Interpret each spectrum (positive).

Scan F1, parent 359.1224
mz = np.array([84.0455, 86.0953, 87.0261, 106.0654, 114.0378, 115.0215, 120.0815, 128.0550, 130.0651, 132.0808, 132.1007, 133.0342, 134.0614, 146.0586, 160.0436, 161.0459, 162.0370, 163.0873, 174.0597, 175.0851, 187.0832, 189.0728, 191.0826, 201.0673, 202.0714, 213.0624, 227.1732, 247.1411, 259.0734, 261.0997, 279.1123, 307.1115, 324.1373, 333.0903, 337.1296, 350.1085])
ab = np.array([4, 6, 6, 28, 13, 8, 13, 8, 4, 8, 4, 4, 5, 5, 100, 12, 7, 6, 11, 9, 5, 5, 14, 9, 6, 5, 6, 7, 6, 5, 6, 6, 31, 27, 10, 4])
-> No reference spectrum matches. Formula: undetermined. By mass alone: 132.0808 C9H10N+, 120.0815 C8H10N+, 106.0654 C7H8N+. Elutes at 240 s.

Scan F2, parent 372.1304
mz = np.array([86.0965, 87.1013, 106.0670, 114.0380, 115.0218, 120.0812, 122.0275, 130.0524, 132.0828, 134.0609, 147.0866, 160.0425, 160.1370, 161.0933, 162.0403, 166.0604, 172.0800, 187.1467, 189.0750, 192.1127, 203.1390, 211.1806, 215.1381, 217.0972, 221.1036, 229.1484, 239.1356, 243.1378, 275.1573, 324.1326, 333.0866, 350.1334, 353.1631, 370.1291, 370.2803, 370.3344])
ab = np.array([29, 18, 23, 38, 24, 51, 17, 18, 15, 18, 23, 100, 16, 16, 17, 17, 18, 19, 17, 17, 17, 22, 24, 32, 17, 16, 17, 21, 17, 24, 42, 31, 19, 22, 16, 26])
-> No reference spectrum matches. Formula: undetermined. By mass alone: 166.0604 C7H8N3O2+, 120.0812 C8H10N+, 86.0965 C5H12N+. Commonly read as 120.0812 (phenylalanine immonium), 86.0965 (leucine or isoleucine immonium), though other structures fit. Elutes at 243 s.

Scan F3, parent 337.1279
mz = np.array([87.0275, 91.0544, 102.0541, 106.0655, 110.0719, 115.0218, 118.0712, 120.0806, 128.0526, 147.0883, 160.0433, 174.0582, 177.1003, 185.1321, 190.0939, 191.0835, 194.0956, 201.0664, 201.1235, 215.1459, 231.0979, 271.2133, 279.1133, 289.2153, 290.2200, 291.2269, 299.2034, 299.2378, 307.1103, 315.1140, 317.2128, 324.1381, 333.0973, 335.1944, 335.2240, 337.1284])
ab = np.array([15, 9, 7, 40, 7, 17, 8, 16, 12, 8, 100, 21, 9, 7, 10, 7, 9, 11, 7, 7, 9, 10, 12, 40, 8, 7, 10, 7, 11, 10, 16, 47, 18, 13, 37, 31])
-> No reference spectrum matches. Formula: undetermined. By mass alone: 120.0806 C8H10N+, 106.0655 C7H8N+, 91.0544 C7H7+. Commonly read as 120.0806 (phenylalanine immonium), though other structures fit. Elutes at 244 s.

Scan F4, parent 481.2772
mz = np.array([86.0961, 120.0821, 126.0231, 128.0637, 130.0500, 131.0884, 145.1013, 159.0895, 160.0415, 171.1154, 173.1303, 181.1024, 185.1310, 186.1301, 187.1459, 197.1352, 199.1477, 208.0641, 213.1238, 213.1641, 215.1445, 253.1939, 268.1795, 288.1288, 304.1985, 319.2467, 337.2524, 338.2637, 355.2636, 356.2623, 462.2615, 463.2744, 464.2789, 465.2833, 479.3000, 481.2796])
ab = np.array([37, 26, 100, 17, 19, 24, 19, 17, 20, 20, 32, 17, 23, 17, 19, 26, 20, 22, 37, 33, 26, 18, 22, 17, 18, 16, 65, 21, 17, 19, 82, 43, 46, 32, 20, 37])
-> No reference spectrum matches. Formula: undetermined. By mass alone: 145.1013 C11H13+, 130.0500 C5H8NO3+, 86.0961 C5H12N+. Commonly read as 86.0961 (leucine or isoleucine immonium), though other structures fit. Elutes at 245 s.

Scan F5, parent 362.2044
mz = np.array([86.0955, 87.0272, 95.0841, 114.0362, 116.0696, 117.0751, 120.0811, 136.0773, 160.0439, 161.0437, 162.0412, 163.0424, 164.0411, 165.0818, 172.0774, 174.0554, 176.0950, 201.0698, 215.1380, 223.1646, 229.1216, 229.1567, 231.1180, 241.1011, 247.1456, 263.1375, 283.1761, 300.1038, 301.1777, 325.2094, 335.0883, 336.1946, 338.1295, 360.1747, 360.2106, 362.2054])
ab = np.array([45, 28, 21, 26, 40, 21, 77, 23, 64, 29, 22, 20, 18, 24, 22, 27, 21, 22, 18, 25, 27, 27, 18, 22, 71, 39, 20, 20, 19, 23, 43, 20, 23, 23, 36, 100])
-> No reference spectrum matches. Formula: undetermined. By mass alone: 162.0412 C6H4N5O+, 120.0811 C8H10N+. Commonly read as 120.0811 (phenylalanine immonium), though other structures fit. Elutes at 246 s.

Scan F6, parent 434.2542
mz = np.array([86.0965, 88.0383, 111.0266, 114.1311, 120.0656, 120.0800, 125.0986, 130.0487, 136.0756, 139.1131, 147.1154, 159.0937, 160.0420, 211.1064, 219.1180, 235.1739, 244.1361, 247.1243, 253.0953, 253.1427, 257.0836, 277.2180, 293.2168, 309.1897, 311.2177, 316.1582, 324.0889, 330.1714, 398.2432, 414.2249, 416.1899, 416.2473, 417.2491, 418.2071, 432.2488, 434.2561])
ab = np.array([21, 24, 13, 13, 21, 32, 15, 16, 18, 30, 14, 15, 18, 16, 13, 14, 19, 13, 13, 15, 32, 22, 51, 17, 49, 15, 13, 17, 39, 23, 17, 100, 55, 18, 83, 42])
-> Ion formula probably C24H36NO6+. Elutes at 247 s.

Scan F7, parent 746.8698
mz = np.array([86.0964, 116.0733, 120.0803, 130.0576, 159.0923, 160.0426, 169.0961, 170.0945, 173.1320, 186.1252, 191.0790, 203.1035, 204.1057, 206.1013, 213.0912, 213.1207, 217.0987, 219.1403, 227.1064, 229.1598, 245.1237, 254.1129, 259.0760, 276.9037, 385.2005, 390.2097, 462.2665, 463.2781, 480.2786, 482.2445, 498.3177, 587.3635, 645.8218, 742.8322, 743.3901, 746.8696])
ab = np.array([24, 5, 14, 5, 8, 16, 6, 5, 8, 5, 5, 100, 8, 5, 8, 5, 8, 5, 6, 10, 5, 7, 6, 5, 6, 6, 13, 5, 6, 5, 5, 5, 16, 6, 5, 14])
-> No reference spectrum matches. Formula: undetermined. By mass alone: 173.1320 C13H17+, 159.0923 C10H11N2+, 120.0803 C8H10N+, 86.0964 C5H12N+. Commonly read as 86.0964 (leucine or isoleucine immonium), though other structures fit. Elutes at 248 s.

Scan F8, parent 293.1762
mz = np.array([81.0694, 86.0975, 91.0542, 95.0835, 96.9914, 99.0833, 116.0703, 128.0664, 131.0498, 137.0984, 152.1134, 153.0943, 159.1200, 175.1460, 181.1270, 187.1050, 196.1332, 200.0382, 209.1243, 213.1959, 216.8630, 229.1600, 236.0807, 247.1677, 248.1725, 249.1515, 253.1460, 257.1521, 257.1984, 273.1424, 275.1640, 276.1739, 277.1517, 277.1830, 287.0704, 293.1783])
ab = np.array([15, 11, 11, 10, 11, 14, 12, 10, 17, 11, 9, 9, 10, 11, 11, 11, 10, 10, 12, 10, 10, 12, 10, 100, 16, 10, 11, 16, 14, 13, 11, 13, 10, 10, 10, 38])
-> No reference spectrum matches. Formula: undetermined. Neutral losses: CH2O2 + H2O to 229.1600. By mass alone: 91.0542 C7H7+, 81.0694 C6H9+. Elutes at 250 s.

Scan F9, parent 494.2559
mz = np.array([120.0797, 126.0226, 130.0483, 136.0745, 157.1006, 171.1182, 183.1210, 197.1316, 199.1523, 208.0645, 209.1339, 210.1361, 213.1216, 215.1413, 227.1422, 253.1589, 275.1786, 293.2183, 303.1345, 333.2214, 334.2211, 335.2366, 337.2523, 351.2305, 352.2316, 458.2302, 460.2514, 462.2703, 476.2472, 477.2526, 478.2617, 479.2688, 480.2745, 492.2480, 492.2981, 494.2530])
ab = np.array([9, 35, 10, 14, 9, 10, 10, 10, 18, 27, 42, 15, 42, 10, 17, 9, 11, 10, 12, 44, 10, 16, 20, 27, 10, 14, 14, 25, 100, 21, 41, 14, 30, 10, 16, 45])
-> Ion formula probably C26H40NO6S+. Elutes at 253 s.

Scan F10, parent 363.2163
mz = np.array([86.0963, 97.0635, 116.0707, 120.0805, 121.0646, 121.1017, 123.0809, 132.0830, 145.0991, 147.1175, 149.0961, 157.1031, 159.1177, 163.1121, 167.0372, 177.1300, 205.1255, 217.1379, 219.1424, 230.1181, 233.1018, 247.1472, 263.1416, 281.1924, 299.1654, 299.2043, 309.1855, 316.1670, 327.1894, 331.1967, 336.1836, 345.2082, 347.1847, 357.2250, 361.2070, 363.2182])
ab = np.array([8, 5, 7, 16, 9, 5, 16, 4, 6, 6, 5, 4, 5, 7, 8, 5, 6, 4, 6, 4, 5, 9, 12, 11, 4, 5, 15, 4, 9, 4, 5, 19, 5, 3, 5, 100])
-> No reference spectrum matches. Formula: undetermined. Neutral losses: 3 H2O to 309.1855. By mass alone: 163.1121 C11H15O+, 159.1177 C12H15+, 149.0961 C10H13O+, 147.1175 C11H15+, 123.0809 C8H11O+, 121.1017 C9H13+, 120.0805 C8H10N+, 116.0707 C5H10NO2+, 86.0963 C5H12N+. Commonly read as 120.0805 (phenylalanine immonium), 86.0963 (leucine or isoleucine immonium), though other structures fit. Elutes at 253 s.

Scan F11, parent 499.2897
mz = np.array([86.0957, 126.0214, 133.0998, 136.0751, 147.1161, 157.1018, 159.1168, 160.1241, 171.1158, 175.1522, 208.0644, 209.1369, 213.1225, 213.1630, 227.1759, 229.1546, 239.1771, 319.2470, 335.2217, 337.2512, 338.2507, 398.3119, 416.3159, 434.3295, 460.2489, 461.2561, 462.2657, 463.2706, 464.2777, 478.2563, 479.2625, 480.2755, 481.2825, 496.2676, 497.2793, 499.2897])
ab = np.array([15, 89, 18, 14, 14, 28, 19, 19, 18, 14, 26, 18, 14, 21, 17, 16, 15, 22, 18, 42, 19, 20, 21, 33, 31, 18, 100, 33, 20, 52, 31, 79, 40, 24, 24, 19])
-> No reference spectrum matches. Formula: undetermined. By mass alone: 159.1168 C12H15+, 157.1018 C12H13+, 86.0957 C5H12N+. Elutes at 254 s.

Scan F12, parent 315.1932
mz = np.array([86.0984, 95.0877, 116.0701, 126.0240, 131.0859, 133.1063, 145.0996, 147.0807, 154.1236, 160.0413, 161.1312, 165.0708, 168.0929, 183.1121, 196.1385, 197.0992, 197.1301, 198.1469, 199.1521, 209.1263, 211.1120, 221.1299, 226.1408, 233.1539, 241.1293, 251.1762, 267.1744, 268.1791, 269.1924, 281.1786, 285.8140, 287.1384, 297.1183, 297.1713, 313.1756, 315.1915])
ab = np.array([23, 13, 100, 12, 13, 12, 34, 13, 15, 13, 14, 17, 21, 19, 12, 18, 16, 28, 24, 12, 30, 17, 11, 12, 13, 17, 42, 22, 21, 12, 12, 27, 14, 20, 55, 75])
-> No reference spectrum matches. Formula: undetermined. By mass alone: 131.0859 C10H11+. Elutes at 257 s.

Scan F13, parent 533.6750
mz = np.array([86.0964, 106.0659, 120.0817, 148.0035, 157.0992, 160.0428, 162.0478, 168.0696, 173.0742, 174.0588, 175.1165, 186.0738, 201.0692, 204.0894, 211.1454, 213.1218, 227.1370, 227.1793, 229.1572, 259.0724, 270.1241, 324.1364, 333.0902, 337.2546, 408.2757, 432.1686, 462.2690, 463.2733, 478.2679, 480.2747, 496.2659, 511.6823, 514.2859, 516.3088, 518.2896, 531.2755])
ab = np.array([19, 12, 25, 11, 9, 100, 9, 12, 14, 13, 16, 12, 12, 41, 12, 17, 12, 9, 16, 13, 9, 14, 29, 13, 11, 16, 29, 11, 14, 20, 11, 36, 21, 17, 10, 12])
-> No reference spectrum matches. Formula: undetermined. By mass alone: 106.0659 C7H8N+, 86.0964 C5H12N+. Commonly read as 86.0964 (leucine or isoleucine immonium), though other structures fit. Elutes at 257 s.

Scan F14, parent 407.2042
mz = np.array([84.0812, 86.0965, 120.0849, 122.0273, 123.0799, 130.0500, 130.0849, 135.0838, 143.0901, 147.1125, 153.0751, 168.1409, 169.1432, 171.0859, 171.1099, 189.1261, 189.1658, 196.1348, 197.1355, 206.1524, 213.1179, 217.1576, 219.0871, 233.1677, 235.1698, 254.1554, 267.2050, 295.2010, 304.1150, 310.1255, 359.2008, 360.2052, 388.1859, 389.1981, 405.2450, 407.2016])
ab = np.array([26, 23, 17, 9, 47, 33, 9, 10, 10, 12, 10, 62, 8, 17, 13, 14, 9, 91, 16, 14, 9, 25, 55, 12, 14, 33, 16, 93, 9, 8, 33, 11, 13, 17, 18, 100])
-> Ion formula probably C18H35N2O4S2+. This scan alone may not settle the call. Estimated probability 0.52. Elutes at 259 s.
Assigned peaks: m/z 84.0812 C5H10N+; m/z 86.0965 C5H12N+; m/z 120.0849 C5H14NS+; m/z 122.0273 C3H8NO2S+; m/z 123.0799 C8H11O+; m/z 130.0500 C5H8NO3+; m/z 135.0838 C6H15OS+; m/z 147.1125 C6H15N2O2+; m/z 219.0871 C10H19OS2+ loss of C8H16N2O3; m/z 233.1677 C11H25N2OS+ loss of C7H10O3S; m/z 235.1698 C15H23O2+ loss of C3H12N2O2S2; m/z 295.2010 C16H27N2O3+ loss of C2H8OS2; m/z 359.2008 C17H31N2O4S+ loss of CH4S; m/z 388.1859 C18H32N2O3S2+•; m/z 407.2016 precursor

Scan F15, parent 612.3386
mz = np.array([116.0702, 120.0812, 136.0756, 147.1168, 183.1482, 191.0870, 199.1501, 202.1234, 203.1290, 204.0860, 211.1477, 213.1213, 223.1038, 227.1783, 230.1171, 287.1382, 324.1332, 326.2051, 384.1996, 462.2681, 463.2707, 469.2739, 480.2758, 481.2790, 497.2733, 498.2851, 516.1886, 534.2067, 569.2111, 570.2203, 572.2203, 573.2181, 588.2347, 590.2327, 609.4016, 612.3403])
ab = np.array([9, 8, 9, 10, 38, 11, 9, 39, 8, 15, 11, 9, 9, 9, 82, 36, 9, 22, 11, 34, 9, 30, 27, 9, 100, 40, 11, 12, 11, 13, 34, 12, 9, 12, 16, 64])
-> C32H46N5O7+; most likely C32H45N5O7 as [M+H]+. No structure assigned. This scan alone may not settle the call. Estimated probability 0.86. Elutes at 264 s.
Assigned peaks: m/z 116.0702 C5H10NO2+; m/z 120.0812 C8H10N+; m/z 136.0756 C8H10NO+; m/z 147.1168 C11H15+; m/z 202.1234 C13H16NO+; m/z 204.0860 C8H14NO5+; m/z 211.1477 C16H19+; m/z 223.1038 C6H15N4O5+; m/z 230.1171 C14H16NO2+; m/z 287.1382 C16H19N2O3+; m/z 324.1332 C18H18N3O3+; m/z 384.1996 C17H28N4O6+•; m/z 469.2739 C30H35N3O2+•; m/z 612.3403 precursor

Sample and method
Sample origin: Mus musculus
Instrument: maXis
Study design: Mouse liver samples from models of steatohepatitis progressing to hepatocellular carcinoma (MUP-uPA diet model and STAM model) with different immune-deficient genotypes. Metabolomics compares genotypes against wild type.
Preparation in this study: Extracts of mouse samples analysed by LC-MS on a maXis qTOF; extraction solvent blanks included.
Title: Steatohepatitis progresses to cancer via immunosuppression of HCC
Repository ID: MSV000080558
